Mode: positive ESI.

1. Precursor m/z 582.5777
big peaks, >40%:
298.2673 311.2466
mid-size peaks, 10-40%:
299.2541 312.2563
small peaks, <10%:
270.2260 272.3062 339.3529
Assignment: Ion formula probably C37H76NO3+. A better scan would help confirm this. Retention 60.2 min.

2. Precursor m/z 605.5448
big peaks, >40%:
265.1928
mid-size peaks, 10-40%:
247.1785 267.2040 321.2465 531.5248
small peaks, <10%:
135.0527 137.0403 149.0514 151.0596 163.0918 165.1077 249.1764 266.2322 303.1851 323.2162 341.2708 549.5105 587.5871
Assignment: C39H73O4+; most likely C39H74O5 as [M+H-H2O]+. No structure assigned. A better scan would help confirm this. Estimated probability 0.71. Retention 60.2 min.
Peak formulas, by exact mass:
- 265.1928: C20H25+

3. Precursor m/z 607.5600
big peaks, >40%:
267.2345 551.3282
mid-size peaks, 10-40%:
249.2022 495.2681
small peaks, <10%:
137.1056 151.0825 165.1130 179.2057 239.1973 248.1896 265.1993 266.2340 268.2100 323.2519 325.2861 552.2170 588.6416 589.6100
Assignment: Ion formula probably C39H75O4+. A better scan would help confirm this. Retention 60.3 min.

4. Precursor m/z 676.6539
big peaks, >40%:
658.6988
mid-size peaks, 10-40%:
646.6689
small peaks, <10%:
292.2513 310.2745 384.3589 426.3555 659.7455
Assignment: Reads as inorganic or metal-containing ion. Estimated probability 0.80. Retention 60.3 min.

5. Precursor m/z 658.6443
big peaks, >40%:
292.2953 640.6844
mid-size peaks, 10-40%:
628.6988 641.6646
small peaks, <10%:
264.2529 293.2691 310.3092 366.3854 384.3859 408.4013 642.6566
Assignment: Ion formula probably C44H84NO2+. A better scan would help confirm this. Much of the strong signal is not assigned to this ion. Retention 60.3 min.

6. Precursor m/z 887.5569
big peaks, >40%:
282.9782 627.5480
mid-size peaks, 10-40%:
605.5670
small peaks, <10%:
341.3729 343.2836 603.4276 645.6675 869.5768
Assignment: Tentatively the lipid PI 38:4 (C47H83O13P, [M+H]+). A better scan would help confirm this. Estimated probability 0.66. Retention 60.4 min.
Peak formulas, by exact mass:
- 627.5480: C45H71O+

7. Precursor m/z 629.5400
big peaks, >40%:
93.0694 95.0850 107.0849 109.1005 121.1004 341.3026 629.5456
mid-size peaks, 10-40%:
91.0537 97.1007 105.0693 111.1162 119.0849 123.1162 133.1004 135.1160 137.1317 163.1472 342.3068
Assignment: Formula candidates: C36H73N2O6+, score 0.31. Low-mass fragments fit 163.1472 C12H19+, 137.1317 C10H17+, 135.1160 C10H15+, 133.1004 C10H13+, 123.1162 C9H15+, 121.1004 C9H13+, 119.0849 C9H11+, 111.1162 C8H15+, 109.1005 C8H13+, 107.0849 C8H11+, 105.0693 C8H9+, 97.1007 C7H13+, 95.0850 C7H11+, 93.0694 C7H9+, 91.0537 C7H7+. Often a marker: 91.0537 (benzyl or tropylium); isomers are possible. Retention 60.4 min.

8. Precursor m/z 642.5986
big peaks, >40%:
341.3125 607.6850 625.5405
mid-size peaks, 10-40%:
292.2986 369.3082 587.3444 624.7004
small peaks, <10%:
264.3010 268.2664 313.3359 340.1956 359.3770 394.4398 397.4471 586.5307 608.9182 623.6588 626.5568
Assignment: Ion formula probably C39H80NO5+. Much of the strong signal is not assigned to this ion. Retention 60.4 min.

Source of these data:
Sample origin: Homo sapiens
Acquired on: LTQ Orbitrap Velos
Preparation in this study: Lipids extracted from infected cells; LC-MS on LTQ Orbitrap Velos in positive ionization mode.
Sample: dose: MOI 5; material: cells; treatment: icSARS-CoV infection; method: lipidomics, positive ionization, LTQ Orbitrap Velos; strain: 2B4; time: 12 h post-infection
Data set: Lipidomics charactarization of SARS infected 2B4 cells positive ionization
